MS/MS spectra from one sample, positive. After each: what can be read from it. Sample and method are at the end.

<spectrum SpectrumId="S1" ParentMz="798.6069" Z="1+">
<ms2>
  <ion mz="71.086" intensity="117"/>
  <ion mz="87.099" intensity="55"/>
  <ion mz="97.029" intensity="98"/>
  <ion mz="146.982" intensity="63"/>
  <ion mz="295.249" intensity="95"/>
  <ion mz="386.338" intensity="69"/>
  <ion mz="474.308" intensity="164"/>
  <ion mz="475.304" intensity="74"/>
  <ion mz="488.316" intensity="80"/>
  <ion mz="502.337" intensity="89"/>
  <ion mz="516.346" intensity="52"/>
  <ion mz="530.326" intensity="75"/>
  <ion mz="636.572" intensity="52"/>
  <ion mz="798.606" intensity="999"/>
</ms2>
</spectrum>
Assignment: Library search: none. Formula: undetermined. Fragments with one fitting formula: 97.029 C5H5O2+, 71.086 C5H11+. tR 651 s.

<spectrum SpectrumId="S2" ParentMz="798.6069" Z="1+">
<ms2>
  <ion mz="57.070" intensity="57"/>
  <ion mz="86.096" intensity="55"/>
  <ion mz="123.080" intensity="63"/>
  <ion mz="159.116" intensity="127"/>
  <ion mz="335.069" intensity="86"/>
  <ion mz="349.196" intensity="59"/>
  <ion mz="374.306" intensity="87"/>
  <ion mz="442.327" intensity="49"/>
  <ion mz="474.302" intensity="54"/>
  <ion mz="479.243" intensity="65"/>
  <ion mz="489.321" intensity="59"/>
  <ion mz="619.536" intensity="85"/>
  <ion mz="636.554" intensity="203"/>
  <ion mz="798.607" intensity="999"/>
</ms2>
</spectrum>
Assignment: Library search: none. Formula: undetermined. Losses from the precursor: C6H10O5 to 636.554. Fragments with one fitting formula: 159.116 C12H15+, 123.080 C8H11O+, 86.096 C5H12N+, 57.070 C4H9+. Often a marker: 86.096 (leucine or isoleucine immonium); isomers are possible. tR 646 s.

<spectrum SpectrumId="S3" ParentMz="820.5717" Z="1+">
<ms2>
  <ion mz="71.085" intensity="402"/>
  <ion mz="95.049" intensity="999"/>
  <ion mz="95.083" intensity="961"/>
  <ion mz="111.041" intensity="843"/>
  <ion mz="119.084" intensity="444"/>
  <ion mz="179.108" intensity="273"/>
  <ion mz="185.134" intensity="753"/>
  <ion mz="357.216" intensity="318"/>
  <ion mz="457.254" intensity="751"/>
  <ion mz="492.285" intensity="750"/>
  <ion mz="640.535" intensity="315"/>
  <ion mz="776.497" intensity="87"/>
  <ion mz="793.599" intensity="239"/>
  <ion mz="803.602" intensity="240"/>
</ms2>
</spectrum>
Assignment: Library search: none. Formula: undetermined. Fragments with one fitting formula: 95.049 C6H7O+, 71.085 C5H11+. tR 661 s.

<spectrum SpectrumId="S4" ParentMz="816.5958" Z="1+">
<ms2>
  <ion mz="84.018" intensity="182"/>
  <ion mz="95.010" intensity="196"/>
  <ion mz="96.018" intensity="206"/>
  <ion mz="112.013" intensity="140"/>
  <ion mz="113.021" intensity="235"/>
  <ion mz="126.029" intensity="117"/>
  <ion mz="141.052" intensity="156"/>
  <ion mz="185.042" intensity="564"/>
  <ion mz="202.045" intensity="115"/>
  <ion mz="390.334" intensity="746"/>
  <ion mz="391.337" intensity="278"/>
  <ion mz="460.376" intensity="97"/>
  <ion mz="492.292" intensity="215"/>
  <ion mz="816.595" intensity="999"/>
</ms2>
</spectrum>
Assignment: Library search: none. Formula: undetermined. tR 650 s.

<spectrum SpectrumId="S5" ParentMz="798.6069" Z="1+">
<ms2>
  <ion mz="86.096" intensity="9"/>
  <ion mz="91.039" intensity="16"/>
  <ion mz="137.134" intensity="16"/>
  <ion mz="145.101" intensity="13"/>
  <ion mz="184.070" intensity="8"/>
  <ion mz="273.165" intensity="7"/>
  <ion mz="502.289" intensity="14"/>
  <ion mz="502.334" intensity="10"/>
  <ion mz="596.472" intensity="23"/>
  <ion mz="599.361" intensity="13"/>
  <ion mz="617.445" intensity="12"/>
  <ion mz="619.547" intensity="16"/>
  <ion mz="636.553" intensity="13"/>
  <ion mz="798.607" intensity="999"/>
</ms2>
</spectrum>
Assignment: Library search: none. Formula: undetermined. Losses from the precursor: C6H10O5 to 636.553. Fragments with one fitting formula: 145.101 C11H13+, 91.039 C3H7O3+, 86.096 C5H12N+. tR 650 s.

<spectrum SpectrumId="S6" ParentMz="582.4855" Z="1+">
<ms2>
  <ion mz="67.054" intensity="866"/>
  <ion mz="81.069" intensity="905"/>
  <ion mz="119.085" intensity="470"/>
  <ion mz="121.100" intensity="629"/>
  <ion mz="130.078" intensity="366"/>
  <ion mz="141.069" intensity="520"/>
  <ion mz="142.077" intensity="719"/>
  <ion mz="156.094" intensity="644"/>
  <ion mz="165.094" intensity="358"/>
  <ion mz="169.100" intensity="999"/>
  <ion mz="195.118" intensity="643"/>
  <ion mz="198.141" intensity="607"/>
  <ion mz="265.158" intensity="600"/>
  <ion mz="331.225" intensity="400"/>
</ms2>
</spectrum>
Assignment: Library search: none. Formula: undetermined. Fragments with one fitting formula: 169.100 C13H13+, 141.069 C11H9+, 119.085 C9H11+, 81.069 C6H9+, 67.054 C5H7+. tR 645 s.

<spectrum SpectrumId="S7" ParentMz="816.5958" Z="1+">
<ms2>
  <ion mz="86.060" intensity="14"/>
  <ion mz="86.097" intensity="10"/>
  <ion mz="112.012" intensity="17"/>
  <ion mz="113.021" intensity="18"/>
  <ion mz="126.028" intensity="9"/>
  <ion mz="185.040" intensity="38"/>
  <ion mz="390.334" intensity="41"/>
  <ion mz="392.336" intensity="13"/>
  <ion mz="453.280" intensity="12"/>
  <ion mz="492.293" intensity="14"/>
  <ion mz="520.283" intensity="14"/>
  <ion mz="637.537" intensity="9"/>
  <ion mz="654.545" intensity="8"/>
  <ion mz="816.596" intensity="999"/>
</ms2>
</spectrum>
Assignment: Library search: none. Formula: undetermined. Losses from the precursor: C6H10O5 to 654.545. Fragments with one fitting formula: 86.097 C5H12N+, 86.060 C4H8NO+. Often a marker: 86.097 (leucine or isoleucine immonium); isomers are possible. tR 649 s.

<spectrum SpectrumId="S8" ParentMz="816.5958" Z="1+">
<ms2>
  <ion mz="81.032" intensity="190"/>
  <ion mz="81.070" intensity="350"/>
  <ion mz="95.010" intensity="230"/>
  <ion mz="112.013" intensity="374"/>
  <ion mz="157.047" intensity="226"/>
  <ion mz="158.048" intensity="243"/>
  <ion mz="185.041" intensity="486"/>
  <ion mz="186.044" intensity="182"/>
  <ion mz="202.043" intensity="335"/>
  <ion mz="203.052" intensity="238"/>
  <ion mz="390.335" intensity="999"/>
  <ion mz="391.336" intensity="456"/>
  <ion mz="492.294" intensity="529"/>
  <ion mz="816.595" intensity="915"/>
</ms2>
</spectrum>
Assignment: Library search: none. Formula: undetermined. Fragments with one fitting formula: 81.070 C6H9+. tR 654 s.

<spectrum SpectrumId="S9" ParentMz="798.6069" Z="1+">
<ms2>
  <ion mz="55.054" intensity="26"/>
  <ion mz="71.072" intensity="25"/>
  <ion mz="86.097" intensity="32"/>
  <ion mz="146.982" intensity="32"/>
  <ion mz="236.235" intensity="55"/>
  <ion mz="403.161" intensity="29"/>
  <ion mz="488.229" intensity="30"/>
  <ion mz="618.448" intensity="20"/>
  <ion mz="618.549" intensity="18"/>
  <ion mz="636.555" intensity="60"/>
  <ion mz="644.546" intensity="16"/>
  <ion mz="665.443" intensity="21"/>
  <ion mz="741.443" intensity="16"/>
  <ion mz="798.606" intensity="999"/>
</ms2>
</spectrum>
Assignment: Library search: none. Formula: undetermined. Losses from the precursor: C6H10O5 to 636.555. Fragments with one fitting formula: 55.054 C4H7+. tR 654 s.

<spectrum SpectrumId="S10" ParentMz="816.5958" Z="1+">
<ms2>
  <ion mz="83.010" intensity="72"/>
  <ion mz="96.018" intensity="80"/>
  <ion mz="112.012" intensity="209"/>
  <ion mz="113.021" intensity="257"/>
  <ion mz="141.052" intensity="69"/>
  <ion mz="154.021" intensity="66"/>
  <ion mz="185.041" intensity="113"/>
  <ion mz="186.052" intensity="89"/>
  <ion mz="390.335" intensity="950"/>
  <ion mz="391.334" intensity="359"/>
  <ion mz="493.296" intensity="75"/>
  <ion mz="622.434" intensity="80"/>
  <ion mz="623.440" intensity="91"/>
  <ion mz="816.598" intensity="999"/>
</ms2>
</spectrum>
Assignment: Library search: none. Formula: undetermined. tR 649 s.

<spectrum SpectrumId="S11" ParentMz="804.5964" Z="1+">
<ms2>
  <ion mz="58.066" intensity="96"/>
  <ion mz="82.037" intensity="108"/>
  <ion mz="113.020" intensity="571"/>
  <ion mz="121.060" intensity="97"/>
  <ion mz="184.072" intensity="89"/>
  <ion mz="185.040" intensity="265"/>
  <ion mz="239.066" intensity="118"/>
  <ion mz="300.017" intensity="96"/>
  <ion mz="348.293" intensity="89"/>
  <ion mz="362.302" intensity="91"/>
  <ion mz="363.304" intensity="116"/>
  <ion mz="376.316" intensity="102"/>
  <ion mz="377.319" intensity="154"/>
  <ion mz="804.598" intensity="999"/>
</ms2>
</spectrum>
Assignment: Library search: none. Formula: undetermined. Fragments with one fitting formula: 58.066 C3H8N+. tR 651 s.

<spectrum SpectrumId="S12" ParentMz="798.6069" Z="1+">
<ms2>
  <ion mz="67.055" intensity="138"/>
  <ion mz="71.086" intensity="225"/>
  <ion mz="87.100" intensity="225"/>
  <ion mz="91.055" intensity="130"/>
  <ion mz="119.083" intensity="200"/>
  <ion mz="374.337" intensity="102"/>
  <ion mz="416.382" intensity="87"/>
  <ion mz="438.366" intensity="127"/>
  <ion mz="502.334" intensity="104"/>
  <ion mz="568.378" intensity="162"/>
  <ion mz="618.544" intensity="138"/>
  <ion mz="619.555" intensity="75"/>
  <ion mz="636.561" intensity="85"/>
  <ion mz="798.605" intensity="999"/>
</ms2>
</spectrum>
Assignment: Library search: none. Formula: undetermined. Losses from the precursor: C6H12O6 to 618.544. Fragments with one fitting formula: 91.055 C7H7+. Often a marker: 91.055 (benzyl or tropylium); isomers are possible. tR 654 s.

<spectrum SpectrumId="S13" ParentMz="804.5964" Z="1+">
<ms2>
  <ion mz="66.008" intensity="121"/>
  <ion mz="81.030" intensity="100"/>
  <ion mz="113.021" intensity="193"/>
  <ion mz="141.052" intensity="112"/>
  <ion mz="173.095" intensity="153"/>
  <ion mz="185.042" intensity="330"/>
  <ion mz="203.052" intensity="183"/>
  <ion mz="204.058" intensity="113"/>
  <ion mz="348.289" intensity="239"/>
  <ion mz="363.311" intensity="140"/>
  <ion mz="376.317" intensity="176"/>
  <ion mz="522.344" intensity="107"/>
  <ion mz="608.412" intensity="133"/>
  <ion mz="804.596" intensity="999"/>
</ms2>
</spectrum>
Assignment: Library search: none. Formula: undetermined. tR 653 s.

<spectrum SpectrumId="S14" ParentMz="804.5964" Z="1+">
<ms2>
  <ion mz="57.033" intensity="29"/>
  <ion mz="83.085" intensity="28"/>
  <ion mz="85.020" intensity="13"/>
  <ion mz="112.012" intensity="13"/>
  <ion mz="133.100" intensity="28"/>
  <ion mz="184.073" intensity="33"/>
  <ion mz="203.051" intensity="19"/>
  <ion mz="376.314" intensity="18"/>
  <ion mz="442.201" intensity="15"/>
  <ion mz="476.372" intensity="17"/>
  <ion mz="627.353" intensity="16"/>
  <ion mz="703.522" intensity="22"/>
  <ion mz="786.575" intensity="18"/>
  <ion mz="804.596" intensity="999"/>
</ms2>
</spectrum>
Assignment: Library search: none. Formula: undetermined. Fragments with one fitting formula: 83.085 C6H11+, 57.033 C3H5O+. tR 652 s.

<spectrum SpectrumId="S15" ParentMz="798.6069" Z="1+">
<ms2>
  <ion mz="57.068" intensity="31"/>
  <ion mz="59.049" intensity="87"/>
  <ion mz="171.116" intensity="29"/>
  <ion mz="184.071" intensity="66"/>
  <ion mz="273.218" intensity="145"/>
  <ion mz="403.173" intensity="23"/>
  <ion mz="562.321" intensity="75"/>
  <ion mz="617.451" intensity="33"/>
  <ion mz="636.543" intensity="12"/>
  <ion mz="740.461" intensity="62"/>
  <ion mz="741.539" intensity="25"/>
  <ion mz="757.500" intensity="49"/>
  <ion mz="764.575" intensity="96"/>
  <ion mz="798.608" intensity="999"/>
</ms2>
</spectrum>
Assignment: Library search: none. Formula: undetermined. Fragments with one fitting formula: 171.116 C13H15+, 59.049 C3H7O+. tR 656 s.

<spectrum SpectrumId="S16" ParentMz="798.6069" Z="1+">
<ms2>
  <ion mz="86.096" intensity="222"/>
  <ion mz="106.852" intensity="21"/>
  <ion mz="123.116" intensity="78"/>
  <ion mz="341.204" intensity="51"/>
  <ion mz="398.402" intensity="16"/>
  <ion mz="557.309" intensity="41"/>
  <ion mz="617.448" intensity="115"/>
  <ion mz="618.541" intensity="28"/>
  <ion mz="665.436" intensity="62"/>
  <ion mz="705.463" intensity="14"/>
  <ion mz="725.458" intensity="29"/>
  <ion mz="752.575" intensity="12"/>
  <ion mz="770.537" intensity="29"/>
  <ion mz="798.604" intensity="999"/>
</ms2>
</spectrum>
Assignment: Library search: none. Formula: undetermined. Losses from the precursor: C6H12O6 to 618.541. Fragments with one fitting formula: 86.096 C5H12N+. Often a marker: 86.096 (leucine or isoleucine immonium); isomers are possible. tR 655 s.

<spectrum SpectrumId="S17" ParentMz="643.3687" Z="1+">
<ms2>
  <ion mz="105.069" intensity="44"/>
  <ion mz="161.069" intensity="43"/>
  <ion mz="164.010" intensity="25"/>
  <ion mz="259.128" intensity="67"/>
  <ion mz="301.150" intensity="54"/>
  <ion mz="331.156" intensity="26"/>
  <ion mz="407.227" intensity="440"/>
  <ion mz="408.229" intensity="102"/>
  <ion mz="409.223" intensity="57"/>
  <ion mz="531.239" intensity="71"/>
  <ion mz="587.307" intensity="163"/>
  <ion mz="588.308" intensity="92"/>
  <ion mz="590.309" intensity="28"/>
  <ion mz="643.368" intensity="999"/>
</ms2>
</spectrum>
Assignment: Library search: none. Formula: undetermined. Losses from the precursor: C4H8 to 587.307. Fragments with one fitting formula: 105.069 C8H9+. tR 652 s.

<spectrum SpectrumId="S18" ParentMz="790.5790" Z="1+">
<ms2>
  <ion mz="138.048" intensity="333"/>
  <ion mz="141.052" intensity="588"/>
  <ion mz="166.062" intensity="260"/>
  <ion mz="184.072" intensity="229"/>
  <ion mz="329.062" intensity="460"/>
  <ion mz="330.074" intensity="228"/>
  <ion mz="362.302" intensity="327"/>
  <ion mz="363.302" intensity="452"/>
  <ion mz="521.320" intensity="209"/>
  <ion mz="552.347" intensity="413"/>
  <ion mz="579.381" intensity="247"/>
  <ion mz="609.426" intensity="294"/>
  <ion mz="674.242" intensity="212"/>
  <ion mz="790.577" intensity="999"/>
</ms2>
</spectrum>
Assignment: Tentative composition C46H81NO7P+. This scan alone may not settle the call. tR 646 s.

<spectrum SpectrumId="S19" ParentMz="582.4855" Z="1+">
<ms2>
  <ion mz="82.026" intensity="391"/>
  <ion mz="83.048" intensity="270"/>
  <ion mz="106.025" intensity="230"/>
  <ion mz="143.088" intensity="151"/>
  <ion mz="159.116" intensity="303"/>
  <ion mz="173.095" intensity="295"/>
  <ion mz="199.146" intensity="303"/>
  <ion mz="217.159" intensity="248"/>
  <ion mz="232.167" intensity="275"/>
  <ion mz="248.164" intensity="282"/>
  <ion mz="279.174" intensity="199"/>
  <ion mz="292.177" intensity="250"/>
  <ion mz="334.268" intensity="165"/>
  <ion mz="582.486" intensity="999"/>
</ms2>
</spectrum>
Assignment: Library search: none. Formula: undetermined. Fragments with one fitting formula: 159.116 C12H15+. tR 645 s.

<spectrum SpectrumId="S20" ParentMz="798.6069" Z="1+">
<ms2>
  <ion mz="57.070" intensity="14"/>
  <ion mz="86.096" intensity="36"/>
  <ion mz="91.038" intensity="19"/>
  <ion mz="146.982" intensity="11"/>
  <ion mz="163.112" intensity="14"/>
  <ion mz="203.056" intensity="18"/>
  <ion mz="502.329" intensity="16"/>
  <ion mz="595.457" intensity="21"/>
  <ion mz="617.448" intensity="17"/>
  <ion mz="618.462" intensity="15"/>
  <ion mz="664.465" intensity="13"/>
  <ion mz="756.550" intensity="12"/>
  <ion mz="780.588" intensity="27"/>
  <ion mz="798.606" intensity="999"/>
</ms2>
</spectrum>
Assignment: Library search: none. Formula: undetermined. Fragments with one fitting formula: 163.112 C11H15O+, 86.096 C5H12N+, 57.070 C4H9+. Often a marker: 86.096 (leucine or isoleucine immonium); isomers are possible. tR 651 s.

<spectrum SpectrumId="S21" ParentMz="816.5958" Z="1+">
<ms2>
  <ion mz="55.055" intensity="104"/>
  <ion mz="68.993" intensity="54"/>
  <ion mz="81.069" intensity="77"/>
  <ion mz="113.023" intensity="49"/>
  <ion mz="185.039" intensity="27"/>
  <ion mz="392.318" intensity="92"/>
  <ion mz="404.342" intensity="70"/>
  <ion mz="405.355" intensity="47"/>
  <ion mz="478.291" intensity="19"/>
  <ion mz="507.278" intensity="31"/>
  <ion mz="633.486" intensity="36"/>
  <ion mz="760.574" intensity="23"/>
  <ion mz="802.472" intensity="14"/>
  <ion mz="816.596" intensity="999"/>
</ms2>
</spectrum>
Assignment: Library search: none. Formula: undetermined. Fragments with one fitting formula: 113.023 C5H5O3+, 55.055 C4H7+. tR 660 s.

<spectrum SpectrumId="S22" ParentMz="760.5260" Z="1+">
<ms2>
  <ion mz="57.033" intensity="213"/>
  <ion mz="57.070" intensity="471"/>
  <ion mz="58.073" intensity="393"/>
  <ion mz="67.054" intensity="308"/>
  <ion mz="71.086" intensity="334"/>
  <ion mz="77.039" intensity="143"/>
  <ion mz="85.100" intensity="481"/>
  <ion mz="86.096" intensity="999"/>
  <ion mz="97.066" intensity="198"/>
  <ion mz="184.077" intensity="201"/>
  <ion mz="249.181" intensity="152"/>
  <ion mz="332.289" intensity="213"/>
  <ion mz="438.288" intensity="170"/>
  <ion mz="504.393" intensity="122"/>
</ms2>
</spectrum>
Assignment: Tentatively the lipid PC 36:6 (C44H76NO8P, [M+H-H2O]+). (p = 0.53). tR 649 s.
Fragment ions: 57.033 = C3H5O+ | 57.070 = C4H9+ | 67.054 = C5H7+ | 71.086 = C5H11+ | 77.039 = C6H5+ | 86.096 = C5H12N+ | 438.288 = C25H43O4P+•

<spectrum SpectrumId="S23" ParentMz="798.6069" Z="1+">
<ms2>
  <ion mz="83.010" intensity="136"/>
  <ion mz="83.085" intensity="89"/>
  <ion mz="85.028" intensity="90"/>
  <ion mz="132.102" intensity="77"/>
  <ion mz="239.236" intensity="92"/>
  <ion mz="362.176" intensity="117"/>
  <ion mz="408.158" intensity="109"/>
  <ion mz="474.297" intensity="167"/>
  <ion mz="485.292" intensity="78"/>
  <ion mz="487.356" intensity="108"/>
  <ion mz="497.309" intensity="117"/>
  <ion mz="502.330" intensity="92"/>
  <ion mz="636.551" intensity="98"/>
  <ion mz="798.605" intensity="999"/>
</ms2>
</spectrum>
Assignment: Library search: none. Formula: undetermined. Losses from the precursor: C6H10O5 to 636.551. Fragments with one fitting formula: 85.028 C4H5O2+, 83.085 C6H11+. tR 650 s.

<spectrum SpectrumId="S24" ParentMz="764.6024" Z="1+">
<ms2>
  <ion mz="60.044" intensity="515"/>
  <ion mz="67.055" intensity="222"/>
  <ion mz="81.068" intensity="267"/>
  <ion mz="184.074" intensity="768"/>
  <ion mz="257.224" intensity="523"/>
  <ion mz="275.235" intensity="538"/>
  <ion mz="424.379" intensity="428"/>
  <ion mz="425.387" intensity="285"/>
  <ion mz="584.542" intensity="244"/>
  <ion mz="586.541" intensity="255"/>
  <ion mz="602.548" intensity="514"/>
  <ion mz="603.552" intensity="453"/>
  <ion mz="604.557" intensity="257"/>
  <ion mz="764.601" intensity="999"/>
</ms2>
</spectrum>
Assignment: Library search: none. Formula: undetermined. Losses from the precursor: C6H10O5 to 602.548. Fragments with one fitting formula: 67.055 C5H7+, 60.044 C2H6NO+. tR 657 s.

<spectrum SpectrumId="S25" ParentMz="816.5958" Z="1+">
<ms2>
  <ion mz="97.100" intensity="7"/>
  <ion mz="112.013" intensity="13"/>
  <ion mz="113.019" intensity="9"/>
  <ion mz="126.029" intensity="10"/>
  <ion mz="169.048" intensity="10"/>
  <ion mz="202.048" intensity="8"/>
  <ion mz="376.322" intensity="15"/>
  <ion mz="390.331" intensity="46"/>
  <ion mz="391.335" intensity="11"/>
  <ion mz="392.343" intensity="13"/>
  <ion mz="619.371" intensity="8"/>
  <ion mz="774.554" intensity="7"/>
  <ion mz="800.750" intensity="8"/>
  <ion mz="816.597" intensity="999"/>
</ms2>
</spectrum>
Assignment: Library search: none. Formula: undetermined. tR 650 s.

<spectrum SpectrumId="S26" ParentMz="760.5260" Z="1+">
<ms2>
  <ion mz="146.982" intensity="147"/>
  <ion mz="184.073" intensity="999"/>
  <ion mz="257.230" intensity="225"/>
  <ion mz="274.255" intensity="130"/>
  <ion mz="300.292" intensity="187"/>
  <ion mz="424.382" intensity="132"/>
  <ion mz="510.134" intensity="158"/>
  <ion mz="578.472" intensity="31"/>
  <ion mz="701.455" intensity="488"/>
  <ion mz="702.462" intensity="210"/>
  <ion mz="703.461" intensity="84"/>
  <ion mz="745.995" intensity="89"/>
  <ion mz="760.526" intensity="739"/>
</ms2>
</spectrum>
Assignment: Tentative composition C42H76NNaO7P+. (p = 0.53). tR 649 s.
Fragment ions: 146.982 = C2H5NaO4P+ | 701.455 = C39H67NaO7P+ loss of C3H9N | 702.462 = C39H68NaO7P+• | 760.526 = precursor

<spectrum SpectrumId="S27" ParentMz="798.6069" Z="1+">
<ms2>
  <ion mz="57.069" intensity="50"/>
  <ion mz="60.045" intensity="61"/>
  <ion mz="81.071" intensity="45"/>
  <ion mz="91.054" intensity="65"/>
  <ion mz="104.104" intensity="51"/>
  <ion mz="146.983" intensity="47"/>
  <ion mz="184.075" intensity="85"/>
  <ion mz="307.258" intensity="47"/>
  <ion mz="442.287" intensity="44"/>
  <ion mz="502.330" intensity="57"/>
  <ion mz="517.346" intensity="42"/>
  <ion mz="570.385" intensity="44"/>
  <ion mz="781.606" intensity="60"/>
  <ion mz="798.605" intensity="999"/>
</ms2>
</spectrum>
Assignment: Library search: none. Formula: undetermined. Fragments with one fitting formula: 91.054 C7H7+, 60.045 C2H6NO+. Often a marker: 91.054 (benzyl or tropylium); isomers are possible. tR 649 s.

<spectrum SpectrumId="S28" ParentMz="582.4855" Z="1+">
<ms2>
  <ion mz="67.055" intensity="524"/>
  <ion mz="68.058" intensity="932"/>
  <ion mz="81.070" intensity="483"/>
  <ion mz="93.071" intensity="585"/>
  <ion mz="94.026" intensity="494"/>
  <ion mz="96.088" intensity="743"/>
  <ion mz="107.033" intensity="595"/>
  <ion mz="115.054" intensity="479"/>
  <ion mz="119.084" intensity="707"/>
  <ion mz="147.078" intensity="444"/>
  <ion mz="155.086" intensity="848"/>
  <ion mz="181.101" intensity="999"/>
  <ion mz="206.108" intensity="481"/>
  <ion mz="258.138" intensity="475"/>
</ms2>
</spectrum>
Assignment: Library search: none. Formula: undetermined. Fragments with one fitting formula: 155.086 C12H11+, 115.054 C9H7+, 107.033 C3H7O4+, 93.071 C7H9+, 81.070 C6H9+, 67.055 C5H7+. tR 644 s.

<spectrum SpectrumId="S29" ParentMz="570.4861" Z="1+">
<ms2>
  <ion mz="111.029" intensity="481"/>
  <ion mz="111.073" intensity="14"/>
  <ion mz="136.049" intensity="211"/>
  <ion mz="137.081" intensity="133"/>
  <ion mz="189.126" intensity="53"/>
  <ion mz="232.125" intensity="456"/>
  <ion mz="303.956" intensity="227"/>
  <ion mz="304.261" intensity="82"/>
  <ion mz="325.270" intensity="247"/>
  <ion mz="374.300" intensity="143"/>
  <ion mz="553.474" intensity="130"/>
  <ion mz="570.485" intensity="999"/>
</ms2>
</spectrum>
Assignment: Tentative composition C35H65NNaO3+. This ion alone may not settle the call. (p = 0.71). tR 644 s.
Fragment ions: 189.126 = C13H17O+ | 304.261 = C18H35NNaO+ | 325.270 = C18H38NaO3+ | 570.485 = precursor

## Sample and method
Source: Tunicata
MS platform: 6545 Q-TOF LC/MS
Study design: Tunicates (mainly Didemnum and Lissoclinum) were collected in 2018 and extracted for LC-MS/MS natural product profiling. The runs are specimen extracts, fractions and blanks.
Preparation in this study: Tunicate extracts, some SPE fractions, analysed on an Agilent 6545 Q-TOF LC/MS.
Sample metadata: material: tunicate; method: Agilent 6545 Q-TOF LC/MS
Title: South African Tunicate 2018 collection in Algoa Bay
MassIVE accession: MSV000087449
